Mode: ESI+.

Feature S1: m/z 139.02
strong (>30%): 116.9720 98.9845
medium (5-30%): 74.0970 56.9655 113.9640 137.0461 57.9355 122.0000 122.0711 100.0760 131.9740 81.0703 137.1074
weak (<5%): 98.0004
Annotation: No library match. Formula: undetermined. RT 1311 s.

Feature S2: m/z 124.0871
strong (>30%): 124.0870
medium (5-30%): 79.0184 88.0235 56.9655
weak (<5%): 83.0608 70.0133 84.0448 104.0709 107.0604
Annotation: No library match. Formula: undetermined. Small ions: 107.0604 C6H7N2+, 83.0608 C4H7N2+. RT 1311 s.

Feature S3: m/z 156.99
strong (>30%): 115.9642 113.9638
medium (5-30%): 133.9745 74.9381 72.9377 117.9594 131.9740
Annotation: Reads as inorganic or metal-containing ion. Confidence 0.80. RT 1311 s.

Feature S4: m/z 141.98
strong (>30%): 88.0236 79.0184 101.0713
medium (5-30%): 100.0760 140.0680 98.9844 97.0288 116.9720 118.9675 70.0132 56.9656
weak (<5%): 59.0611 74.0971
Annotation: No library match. Formula: undetermined. Small ions: 79.0184 C5H3O+. RT 1311 s.

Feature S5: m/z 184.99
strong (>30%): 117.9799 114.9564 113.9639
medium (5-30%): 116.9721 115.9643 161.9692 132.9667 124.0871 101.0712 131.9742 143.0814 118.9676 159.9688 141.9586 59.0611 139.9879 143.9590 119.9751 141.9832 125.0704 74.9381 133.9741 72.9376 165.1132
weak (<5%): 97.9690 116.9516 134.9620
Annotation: Reads as inorganic or metal-containing ion. Confidence 0.80. RT 1311 s.

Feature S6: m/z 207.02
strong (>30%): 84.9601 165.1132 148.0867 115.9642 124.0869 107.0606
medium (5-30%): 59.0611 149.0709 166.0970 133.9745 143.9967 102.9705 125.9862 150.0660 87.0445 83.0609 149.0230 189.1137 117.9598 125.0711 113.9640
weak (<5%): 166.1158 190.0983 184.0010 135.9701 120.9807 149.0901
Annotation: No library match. Formula: undetermined. RT 1312 s.

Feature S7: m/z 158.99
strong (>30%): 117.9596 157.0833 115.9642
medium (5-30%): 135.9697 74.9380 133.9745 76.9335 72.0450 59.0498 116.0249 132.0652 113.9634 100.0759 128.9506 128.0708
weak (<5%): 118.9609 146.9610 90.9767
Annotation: Reads as inorganic or metal-containing ion. Confidence 0.80. RT 1312 s.

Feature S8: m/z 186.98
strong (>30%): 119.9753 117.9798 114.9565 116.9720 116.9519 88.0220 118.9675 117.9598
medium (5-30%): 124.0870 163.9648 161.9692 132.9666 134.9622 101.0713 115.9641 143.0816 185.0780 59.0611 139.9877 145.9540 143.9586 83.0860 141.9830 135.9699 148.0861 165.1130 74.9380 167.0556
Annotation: Reads as inorganic or metal-containing ion. Confidence 0.80. RT 1313 s.

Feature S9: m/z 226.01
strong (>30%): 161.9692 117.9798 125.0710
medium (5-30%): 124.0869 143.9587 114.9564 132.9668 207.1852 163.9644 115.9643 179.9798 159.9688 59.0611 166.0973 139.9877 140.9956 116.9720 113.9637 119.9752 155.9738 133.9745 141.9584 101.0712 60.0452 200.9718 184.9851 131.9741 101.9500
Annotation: Reads as inorganic or metal-containing ion. Confidence 0.80. RT 1313 s.

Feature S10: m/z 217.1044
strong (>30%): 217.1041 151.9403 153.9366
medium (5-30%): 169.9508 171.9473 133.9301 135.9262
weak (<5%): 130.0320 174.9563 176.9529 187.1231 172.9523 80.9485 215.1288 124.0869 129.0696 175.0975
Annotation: Reads as inorganic or metal-containing ion. This scan alone may not settle the call. Confidence 0.78. RT 1313 s.

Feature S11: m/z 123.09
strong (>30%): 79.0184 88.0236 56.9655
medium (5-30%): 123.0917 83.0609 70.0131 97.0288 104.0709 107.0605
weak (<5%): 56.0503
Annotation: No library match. Formula: undetermined. Small ions: 107.0605 C6H7N2+. RT 1313 s.

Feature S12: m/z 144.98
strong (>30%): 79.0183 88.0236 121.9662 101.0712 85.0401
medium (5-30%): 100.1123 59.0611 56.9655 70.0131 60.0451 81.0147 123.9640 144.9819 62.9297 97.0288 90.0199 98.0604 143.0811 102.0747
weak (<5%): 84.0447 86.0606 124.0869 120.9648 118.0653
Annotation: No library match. Formula: undetermined. RT 1313 s.

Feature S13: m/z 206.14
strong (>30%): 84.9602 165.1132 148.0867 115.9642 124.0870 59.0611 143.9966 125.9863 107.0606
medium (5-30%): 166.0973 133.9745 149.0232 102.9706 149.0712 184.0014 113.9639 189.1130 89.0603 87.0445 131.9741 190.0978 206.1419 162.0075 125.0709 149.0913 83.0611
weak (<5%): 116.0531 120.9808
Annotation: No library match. Formula: undetermined. Small ions: 124.0870 C6H10N3+, 107.0606 C6H7N2+, 89.0603 C4H9O2+, 87.0445 C4H7O2+, 83.0611 C4H7N2+. RT 1316 s.

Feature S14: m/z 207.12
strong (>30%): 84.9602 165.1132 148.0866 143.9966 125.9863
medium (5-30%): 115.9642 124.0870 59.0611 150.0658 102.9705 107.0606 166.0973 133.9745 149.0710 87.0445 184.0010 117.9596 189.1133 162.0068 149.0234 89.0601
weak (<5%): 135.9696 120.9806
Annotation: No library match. Formula: undetermined. Small ions: 124.0870 C6H10N3+. RT 1317 s.

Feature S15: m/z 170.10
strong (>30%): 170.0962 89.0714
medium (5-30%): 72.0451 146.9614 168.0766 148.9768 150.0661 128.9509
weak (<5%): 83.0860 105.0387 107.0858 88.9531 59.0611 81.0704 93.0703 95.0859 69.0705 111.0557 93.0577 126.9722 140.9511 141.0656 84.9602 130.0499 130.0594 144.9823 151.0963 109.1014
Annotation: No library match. Formula: undetermined. Small ions: 107.0858 C8H11+, 95.0859 C7H11+, 93.0703 C7H9+, 89.0714 C3H9N2O+, 83.0860 C6H11+, 81.0704 C6H9+, 69.0705 C5H9+. RT 1318 s.

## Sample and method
Sample origin: Nostoc punctiforme
MS platform: Q Exactive
Preparation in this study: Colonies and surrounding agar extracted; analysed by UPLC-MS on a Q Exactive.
Medium: BG11 agar (with nitrogen)
Strain: ATCC 29133 (PCC 73102)
Extract: colony and surrounding agar
Genotype: wild type
Dataset: Nostoc punctiforme ATCC 29133
